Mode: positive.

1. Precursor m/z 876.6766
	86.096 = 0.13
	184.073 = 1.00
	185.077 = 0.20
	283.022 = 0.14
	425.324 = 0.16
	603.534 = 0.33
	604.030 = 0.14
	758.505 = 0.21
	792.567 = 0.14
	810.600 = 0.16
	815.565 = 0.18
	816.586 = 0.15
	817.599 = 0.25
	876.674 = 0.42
Best ion formula, uncertain: C52H95NO7P+. A better scan would help confirm this. Eluted at 1.9 min.

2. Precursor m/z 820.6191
	62.921 = 0.12
	184.074 = 1.00 = C5H15NO4P+
	186.106 = 0.09
	232.190 = 0.09 = C12H26NO3+
	317.016 = 0.10
	344.867 = 0.10
	429.413 = 0.09
	526.148 = 0.09
	633.512 = 0.11
	672.556 = 0.10
	733.515 = 0.09 = C43H74O7P+ (loss of C5H13N)
	758.506 = 0.10
	817.577 = 0.12
	820.624 = 0.20 = C48H87NO7P+ precursor
Likely the lipid PC O-40:6 (C48H86NO7P, [M+H]+). Eluted at 3.0 min.

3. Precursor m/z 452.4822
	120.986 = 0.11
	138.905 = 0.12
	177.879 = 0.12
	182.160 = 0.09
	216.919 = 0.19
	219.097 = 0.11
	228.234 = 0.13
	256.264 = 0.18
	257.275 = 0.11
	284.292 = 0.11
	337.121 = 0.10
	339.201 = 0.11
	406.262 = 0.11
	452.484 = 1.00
Best ion formula, uncertain: C30H62NO+. Eluted at 3.5 min.

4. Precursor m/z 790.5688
	111.120 = 0.10
	184.073 = 1.00
	198.975 = 0.11 = C5H5NaO5P+
	226.948 = 0.09
	229.963 = 0.10
	341.325 = 0.09
	605.547 = 0.14
	606.549 = 0.10
	607.500 = 0.10
	731.494 = 0.10 = C41H73NaO7P+ (loss of C3H9N)
	732.515 = 0.12
	733.520 = 0.11
	788.623 = 0.23
	790.561 = 0.11
Best ion formula, uncertain: C44H82NNaO7P+. Another ion of the same compound would help confirm this. Eluted at 3.7 min.

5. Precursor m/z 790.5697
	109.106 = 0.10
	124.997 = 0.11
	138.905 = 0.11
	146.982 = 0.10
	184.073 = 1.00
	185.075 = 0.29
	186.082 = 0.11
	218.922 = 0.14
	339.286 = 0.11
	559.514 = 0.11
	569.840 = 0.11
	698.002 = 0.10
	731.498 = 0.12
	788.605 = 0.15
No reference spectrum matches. No confident formula. Losses from the precursor: C3H9N to 731.498. Eluted at 3.9 min.

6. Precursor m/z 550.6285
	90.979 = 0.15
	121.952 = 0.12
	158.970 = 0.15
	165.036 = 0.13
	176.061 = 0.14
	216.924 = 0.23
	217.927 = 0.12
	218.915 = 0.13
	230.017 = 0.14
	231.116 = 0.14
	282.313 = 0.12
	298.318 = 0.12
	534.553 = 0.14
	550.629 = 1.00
Best ion formula, uncertain: C38H80N+. Much of the strong signal is not assigned to this ion. Eluted at 4.1 min.

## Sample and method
Mass spectrometer: maXis
Study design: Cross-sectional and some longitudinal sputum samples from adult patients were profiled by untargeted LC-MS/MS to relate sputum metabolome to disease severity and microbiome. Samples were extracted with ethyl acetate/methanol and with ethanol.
Run type: blank
Method: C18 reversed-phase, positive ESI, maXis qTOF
Dataset: Cross Sectional CF Sputum Samples
Tags: cystic fibrosis, sputum
Repository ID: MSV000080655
